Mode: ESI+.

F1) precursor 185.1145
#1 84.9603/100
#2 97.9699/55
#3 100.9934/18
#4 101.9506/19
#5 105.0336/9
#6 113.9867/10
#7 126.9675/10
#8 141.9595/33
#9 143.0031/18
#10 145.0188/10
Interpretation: No confident formula. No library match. Elutes at 6.5 min.

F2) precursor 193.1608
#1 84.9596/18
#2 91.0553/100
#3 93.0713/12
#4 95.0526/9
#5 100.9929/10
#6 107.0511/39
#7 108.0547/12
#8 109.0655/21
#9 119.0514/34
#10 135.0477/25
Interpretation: Fragments with one fitting formula: 93.0713 C7H9+, 91.0553 C7H7+. Possible markers: 91.0553 (benzyl or tropylium). No confident formula. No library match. Elutes at 6.5 min.

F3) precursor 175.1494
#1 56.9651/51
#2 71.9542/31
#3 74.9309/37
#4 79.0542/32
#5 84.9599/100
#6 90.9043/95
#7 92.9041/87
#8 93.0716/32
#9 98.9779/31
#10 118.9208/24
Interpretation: Ion formula probably C13H19+. This spectrum alone may not be enough to confirm it. Much of the strong signal is not assigned to this ion. Elutes at 6.6 min.

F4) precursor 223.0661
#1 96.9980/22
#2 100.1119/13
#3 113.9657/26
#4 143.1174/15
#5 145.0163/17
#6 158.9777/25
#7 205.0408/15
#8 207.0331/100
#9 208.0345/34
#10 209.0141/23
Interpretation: No confident formula. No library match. Elutes at 6.8 min.

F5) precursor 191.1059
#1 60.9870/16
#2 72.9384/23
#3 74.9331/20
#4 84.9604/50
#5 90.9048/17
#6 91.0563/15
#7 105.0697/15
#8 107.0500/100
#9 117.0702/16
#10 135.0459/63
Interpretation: Ion formula probably C12H15O2+. Much of the strong signal is not assigned to this ion. Elutes at 6.9 min.

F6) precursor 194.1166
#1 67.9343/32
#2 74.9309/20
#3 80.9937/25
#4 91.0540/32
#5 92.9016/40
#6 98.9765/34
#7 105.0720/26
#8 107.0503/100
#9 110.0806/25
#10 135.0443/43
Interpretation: Ion formula probably C11H16NO2+. Much of the strong signal is not assigned to this ion. Elutes at 6.9 min.

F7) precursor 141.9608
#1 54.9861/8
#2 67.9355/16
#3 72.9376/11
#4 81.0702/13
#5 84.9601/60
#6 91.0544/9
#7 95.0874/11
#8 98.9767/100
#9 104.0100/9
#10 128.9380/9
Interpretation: No confident formula. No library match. Elutes at 7.0 min.

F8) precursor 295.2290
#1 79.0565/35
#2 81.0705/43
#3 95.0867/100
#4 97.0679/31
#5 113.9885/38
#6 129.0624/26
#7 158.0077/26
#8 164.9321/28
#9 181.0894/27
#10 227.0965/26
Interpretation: Ion formula probably C18H31O3+. This spectrum alone may not be enough to confirm it. Much of the strong signal is not assigned to this ion. Elutes at 7.1 min.

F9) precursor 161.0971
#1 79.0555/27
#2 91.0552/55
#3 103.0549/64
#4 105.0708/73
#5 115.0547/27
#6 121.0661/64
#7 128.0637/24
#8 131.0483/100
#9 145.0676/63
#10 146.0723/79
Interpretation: Ion formula probably C11H13O+. This spectrum alone may not be enough to confirm it. Elutes at 7.1 min.
Peak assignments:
79.0555 = C6H7+ (loss of C5H6O)
91.0552 = C7H7+ (loss of C4H6O)
103.0549 = C8H7+ (loss of C3H6O)
105.0708 = C8H9+ (loss of C3H4O)
115.0547 = C9H7+ (loss of C2H6O)
121.0661 = C8H9O+ (loss of C3H4)
128.0637 = C10H8+•
146.0723 = C10H10O+•

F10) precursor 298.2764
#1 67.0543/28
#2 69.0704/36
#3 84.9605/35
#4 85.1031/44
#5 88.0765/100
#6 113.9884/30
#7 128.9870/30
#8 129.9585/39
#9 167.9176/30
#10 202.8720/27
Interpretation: Ion formula probably C18H36NO2+. This spectrum alone may not be enough to confirm it. Much of the strong signal is not assigned to this ion. Elutes at 7.3 min.

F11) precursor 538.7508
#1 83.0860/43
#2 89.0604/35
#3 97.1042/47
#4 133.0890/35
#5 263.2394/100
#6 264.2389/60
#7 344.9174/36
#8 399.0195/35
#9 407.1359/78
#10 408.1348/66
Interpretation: Fragments with one fitting formula: 89.0604 C4H9O2+, 83.0860 C6H11+. Possible markers: 89.0604 (polyethylene glycol unit). No confident formula. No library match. Elutes at 7.4 min.

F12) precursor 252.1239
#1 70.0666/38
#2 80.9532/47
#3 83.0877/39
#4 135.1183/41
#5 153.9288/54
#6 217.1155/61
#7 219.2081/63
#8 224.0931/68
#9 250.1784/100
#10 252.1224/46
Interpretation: Losses from the precursor: C2H4 to 224.0931. Fragments with one fitting formula: 135.1183 C10H15+, 70.0666 C4H8N+. Possible markers: 70.0666 (proline immonium). No confident formula. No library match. Elutes at 7.4 min.

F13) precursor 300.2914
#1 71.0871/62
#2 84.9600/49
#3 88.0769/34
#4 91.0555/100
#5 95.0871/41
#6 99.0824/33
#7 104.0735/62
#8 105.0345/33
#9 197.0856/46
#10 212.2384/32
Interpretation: Ion formula probably C18H38NO2+. Much of the strong signal is not assigned to this ion. Elutes at 7.6 min.

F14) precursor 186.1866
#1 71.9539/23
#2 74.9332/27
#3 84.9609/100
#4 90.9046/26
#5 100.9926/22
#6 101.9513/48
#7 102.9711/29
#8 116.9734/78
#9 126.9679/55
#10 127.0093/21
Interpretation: No confident formula. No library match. Elutes at 7.7 min.

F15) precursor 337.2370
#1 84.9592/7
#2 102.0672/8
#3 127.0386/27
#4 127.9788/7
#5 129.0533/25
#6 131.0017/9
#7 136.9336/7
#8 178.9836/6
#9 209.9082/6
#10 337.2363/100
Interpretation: Ion formula probably C20H33O4+. Elutes at 7.7 min.

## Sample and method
Source: Fusarium domesticum
MS platform: impact
Medium: cheese curd agar
Treatment: monoculture (no partner)
Strain: 554A
Dataset: Fungi IKproject pooledbiologicalreplicates MS2
